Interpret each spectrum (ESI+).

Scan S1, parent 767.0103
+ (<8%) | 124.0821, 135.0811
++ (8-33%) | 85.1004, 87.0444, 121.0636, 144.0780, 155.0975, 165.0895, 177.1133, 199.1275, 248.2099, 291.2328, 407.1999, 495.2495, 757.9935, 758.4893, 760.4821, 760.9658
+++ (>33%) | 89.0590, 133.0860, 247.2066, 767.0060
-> Low-mass fragments fit 135.0811 C9H11O+, 133.0860 C6H13O3+, 89.0590 C4H9O2+, 87.0444 C4H7O2+, 85.1004 C6H13+. No confident formula. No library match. tR 6.2 min.

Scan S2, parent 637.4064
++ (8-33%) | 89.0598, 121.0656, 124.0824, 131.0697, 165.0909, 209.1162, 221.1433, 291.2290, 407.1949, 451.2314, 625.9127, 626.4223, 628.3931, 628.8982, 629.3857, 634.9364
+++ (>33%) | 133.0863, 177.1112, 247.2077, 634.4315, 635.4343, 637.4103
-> Low-mass fragments fit 133.0863 C6H13O3+, 89.0598 C4H9O2+. No confident formula. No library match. tR 6.2 min.

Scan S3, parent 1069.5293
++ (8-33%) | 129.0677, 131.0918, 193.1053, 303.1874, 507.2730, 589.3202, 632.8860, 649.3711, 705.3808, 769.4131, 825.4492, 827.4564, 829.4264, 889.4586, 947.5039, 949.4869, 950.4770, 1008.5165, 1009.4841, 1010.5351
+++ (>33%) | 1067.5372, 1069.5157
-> No confident formula. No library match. tR 6.7 min.

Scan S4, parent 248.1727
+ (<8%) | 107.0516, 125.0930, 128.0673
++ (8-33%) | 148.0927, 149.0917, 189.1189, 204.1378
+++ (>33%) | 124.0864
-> Best ion formula, uncertain: C16H23O2+. The selected precursor is its M+1 isotope peak. tR 7.1 min.

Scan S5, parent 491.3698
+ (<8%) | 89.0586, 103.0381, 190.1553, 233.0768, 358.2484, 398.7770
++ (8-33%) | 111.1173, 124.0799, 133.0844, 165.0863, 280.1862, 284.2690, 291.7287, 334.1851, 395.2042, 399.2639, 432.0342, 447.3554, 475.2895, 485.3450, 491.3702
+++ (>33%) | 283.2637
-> Best ion formula, uncertain: C30H51O5+. This scan alone may not settle the call. tR 7.5 min.
Peaks:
m/z 103.0381 C4H7O3+
m/z 111.1173 C8H15+
m/z 283.2637 C18H35O2+
m/z 491.3702 C30H51O5+ precursor

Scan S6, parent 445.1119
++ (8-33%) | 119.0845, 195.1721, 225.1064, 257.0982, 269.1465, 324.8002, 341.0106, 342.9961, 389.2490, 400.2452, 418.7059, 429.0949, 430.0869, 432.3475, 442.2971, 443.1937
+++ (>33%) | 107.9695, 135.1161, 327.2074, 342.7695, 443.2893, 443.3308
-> Low-mass fragments fit 135.1161 C10H15+, 119.0845 C9H11+. No confident formula. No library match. tR 8.7 min.

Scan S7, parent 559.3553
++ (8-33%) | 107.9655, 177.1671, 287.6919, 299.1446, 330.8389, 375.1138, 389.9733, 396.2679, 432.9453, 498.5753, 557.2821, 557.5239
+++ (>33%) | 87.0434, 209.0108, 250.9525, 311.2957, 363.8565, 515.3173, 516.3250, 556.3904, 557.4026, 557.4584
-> Low-mass fragments fit 87.0434 C4H7O2+. No confident formula. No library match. tR 10.2 min.

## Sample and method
Organism or sample type: Homo sapiens
Mass spectrometer: maXis
Study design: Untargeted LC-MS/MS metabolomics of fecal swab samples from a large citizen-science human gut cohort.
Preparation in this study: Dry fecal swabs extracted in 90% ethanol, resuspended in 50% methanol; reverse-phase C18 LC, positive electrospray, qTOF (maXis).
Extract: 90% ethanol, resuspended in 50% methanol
Clinical group: unhealthy (not otherwise specified)
Material: feces
Dataset: AmericanGut3K dataset
Tags: Fecal
